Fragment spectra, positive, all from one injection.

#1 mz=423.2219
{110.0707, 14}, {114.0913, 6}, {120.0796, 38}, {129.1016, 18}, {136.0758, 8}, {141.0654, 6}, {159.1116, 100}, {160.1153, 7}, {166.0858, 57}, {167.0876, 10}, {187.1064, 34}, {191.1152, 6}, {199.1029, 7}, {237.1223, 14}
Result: C20H31N4O6+; most likely C20H30N4O6 as [M+H]+. No structure assigned. tR 200 s.
Ranked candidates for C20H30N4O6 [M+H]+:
14% CC(NC(=O)C(NC(=O)C(N)CO)C(C)C)C(=O)NC(Cc1ccccc1)C(=O)O (in silico)
4% CC(NC(=O)C(CO)NC(=O)C(N)C(C)C)C(=O)NC(Cc1ccccc1)C(=O)O (in silico)
82% not listed
Assigned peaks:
110.0707: C5H8N3+
114.0913: C6H12NO+
120.0796: C8H10N+
129.1016: C6H13N2O+
136.0758: C8H10NO+
141.0654: C6H9N2O2+
159.1116: C7H15N2O2+
166.0858: C9H12NO2+
187.1064: C8H15N2O3+
199.1029: C4H15N4O5+
237.1223: C12H17N2O3+

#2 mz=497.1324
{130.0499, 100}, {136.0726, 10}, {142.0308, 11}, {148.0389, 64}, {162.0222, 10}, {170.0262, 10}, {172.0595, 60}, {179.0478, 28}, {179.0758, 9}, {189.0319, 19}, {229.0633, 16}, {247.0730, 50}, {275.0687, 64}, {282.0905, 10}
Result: C20H25N4O9S+; most likely C20H24N4O9S as [M+H]+. No structure assigned. Class: Carboxylic acids and derivatives. tR 201 s.
Ranked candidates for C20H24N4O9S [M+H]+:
10% CC(=O)NC(CCC(=O)NC(CSC(=O)c1ccccc1NC=O)C(=O)NCC(=O)O)C(=O)O (in silico)
90% not listed
Assigned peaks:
130.0499: C5H8NO3+
142.0308: C6H8NOS+
148.0389: C8H6NO2+
162.0222: C5H8NO3S+
170.0262: C7H8NO2S+
172.0595: C7H10NO4+

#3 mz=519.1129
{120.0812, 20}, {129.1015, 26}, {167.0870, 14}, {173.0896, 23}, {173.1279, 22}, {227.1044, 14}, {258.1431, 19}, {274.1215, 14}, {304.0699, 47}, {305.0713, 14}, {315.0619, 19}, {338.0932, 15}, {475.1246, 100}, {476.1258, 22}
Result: Ion formula probably C20H24N4NaO9S+. This ion alone may not settle the call. tR 203 s.
Assigned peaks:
120.0812: C8H10N+
129.1015: C6H13N2O+
173.0896: C5H14N2NaO3+
173.1279: C8H17N2O2+
475.1246: C19H24N4NaO7S+ loss of CO2

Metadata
Source: Mus musculus
MS platform: maXis
Preparation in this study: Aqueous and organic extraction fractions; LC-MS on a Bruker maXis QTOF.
Extract: aqueous
Dataset: Mouse dataset
Keywords: Mouse
